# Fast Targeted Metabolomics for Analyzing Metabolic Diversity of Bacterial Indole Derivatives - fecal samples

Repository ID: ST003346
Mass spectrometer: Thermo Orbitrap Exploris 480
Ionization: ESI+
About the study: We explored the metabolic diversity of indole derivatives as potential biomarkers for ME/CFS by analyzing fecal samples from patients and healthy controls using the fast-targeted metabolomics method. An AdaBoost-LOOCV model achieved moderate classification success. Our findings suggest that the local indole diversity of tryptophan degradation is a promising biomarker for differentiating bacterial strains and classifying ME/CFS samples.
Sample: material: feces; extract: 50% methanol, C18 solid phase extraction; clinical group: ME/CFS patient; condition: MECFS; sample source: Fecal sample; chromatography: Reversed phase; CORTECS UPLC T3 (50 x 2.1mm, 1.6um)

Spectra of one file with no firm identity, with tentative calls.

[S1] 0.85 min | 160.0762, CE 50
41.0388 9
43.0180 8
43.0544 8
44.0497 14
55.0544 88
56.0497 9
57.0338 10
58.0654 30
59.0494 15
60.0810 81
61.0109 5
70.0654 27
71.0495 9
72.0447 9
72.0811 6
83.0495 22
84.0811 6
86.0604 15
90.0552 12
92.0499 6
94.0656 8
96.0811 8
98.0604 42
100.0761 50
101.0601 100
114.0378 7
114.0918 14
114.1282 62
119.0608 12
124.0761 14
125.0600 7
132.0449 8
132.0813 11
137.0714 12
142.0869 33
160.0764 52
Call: C10H10NO+; most likely C10H9NO as [M+H]+. No structure assigned.

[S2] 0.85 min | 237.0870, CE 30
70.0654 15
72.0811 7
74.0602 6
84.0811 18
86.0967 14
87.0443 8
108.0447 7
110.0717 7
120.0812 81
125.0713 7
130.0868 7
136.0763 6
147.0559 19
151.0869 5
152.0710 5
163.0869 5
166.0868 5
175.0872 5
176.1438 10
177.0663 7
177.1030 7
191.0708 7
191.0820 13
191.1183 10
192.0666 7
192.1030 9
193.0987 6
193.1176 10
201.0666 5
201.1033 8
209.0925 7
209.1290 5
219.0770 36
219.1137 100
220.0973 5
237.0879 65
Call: C11H13N2O4+; most likely C11H12N2O4 as [M+H]+. No structure assigned.
Fragment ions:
237.0879 C11H13N2O4+ precursor
219.0770 C11H11N2O3+ loss of H2O
209.0925 C10H13N2O3+ loss of CO
201.0666 C11H9N2O2+ loss of 2 H2O
193.0987 C10H13N2O2+ loss of CO2
192.0666 C10H10NO3+ loss of CH3NO
191.0820 C10H11N2O2+ loss of CH2O2
177.0663 C9H9N2O2+ loss of C2H4O2
175.0872 C10H11N2O+ loss of CH2O3
166.0868 C9H12NO2+ loss of C2HNO2
163.0869 C9H11N2O+ loss of C2H2O3
152.0710 C8H10NO2+ loss of C3H3NO2
151.0869 C8H11N2O+ loss of C3H2O3
147.0559 C8H7N2O+ loss of C3H6O3
136.0763 C8H10NO+
125.0713 C6H9N2O+
120.0812 C8H10N+
108.0447 C6H6NO+
87.0443 C4H7O2+
84.0811 C5H10N+
74.0602 C3H8NO+
70.0654 C4H8N+

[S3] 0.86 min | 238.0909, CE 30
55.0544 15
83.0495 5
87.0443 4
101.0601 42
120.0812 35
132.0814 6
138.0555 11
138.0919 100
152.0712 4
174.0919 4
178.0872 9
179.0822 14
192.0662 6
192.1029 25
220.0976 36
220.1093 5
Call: Best ion formula, uncertain: C11H13N2O4+. What was isolated is the M+1 isotope of that ion.

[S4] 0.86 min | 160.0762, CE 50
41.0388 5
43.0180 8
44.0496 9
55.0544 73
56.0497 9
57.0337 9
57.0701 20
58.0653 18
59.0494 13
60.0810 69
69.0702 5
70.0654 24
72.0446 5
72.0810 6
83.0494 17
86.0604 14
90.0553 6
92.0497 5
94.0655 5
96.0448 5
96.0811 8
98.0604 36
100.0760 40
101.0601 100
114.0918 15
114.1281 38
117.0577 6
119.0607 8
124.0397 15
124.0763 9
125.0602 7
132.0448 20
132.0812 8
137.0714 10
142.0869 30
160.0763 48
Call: C10H10NO+; most likely C10H9NO as [M+H]+. No structure assigned.

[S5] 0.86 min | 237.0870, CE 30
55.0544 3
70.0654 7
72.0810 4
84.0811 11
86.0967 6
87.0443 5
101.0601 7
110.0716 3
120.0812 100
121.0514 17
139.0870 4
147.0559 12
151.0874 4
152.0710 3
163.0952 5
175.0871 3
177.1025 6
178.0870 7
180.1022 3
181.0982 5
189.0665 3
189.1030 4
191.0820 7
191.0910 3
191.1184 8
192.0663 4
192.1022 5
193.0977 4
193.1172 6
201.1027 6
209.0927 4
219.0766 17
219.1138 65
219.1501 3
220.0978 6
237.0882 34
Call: C11H13N2O4+; most likely C11H12N2O4 as [M+H]+. No structure assigned.
Fragment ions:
237.0882 C11H13N2O4+ precursor
192.0663 C10H10NO3+ loss of CH3NO
191.0820 C10H11N2O2+ loss of CH2O2
181.0982 C9H13N2O2+ loss of C2O2
178.0870 C10H12NO2+ loss of CHNO2
151.0874 C8H11N2O+ loss of C3H2O3
147.0559 C8H7N2O+ loss of C3H6O3
120.0812 C8H10N+
101.0601 C5H9O2+
87.0443 C4H7O2+
84.0811 C5H10N+
70.0654 C4H8N+

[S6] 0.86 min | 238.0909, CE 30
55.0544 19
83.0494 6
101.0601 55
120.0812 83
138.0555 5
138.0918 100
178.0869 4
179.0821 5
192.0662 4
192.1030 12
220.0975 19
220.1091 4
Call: Best ion formula, uncertain: C11H13N2O4+. What was isolated is the M+1 isotope of that ion.

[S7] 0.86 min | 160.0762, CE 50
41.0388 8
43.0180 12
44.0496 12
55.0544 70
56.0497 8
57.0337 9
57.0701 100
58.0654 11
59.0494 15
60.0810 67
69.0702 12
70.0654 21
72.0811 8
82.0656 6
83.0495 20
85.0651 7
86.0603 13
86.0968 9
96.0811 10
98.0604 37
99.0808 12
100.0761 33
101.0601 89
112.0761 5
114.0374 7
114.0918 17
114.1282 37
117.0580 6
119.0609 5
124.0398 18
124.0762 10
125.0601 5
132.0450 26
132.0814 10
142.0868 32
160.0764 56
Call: Best ion formula, uncertain: C10H10NO+. This scan alone may not settle the call.

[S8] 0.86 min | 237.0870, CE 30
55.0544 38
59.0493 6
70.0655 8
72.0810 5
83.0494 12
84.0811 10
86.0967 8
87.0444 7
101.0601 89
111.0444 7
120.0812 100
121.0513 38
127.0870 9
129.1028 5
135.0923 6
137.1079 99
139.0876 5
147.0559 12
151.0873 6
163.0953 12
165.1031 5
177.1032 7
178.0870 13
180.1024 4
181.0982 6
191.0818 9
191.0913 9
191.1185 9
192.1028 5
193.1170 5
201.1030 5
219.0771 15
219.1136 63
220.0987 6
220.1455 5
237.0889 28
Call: C11H13N2O4+; most likely C11H12N2O4 as [M+H]+. No structure assigned.
Fragment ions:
237.0889 C11H13N2O4+ precursor
219.0771 C11H11N2O3+ loss of H2O
191.0818 C10H11N2O2+ loss of CH2O2
181.0982 C9H13N2O2+ loss of C2O2
178.0870 C10H12NO2+ loss of CHNO2
165.1031 C9H13N2O+ loss of C2O3
151.0873 C8H11N2O+ loss of C3H2O3
147.0559 C8H7N2O+ loss of C3H6O3
139.0876 C7H11N2O+ loss of C4H2O3
137.1079 C8H13N2+ loss of C3O4
135.0923 C8H11N2+
120.0812 C8H10N+
111.0444 C6H7O2+
101.0601 C5H9O2+
87.0444 C4H7O2+
84.0811 C5H10N+
83.0494 C5H7O+
70.0655 C4H8N+
59.0493 C3H7O+
55.0544 C4H7+

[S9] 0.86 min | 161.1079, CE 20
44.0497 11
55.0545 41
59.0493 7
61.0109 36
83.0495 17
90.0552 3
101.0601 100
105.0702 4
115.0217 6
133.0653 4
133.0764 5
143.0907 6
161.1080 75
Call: Small ions: 55.0545 C4H7+. No formula scored well. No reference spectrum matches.

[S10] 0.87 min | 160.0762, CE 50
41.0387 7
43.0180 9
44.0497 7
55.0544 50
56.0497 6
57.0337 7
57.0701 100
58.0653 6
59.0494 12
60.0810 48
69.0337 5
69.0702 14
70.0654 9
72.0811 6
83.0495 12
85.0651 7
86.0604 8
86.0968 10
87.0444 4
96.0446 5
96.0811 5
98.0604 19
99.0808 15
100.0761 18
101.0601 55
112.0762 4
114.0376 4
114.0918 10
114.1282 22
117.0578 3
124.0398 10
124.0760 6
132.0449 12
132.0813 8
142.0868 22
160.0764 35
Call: Best ion formula, uncertain: C10H10NO+. This scan alone may not settle the call.

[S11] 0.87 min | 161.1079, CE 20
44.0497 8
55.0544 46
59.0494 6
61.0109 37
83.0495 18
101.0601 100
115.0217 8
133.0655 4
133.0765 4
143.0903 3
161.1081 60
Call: Ion formula C10H13N2+; adduct and structure open. This scan alone may not settle the call.

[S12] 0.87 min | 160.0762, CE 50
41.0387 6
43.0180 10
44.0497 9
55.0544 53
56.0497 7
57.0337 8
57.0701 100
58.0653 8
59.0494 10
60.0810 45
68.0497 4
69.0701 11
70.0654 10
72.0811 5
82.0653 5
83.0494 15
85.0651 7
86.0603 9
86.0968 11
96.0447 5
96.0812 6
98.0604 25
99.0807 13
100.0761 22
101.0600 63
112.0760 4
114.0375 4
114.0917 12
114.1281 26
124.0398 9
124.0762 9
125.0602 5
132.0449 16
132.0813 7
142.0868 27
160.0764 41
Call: Best ion formula, uncertain: C10H10NO+. This scan alone may not settle the call.

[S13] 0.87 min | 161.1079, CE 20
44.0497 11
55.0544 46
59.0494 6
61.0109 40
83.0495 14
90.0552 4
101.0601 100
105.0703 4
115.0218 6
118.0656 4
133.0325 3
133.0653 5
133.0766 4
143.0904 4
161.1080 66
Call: Ion formula C10H13N2+; adduct and structure open. This scan alone may not settle the call.

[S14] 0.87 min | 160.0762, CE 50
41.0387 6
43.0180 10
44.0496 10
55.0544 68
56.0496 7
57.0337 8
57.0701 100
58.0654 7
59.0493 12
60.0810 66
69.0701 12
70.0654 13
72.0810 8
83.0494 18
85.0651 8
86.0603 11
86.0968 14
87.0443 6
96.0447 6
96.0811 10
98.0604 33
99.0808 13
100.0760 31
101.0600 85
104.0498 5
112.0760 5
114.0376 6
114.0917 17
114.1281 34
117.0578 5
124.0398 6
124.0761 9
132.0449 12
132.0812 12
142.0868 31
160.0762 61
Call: C10H10NO+; most likely C10H9NO as [M+H]+. No structure assigned.

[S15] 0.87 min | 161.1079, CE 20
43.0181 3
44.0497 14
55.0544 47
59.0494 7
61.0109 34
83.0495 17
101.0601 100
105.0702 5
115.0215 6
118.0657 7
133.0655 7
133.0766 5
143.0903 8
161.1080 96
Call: Ion formula C10H13N2+; adduct and structure open. This scan alone may not settle the call.

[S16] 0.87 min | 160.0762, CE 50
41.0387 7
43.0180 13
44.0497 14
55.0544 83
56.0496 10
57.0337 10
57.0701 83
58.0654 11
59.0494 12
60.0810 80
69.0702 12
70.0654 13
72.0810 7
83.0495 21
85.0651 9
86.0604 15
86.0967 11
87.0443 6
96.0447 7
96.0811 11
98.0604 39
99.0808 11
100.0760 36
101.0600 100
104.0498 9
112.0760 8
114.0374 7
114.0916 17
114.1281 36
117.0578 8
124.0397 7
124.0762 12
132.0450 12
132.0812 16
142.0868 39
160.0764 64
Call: C10H10NO+; most likely C10H9NO as [M+H]+. No structure assigned.
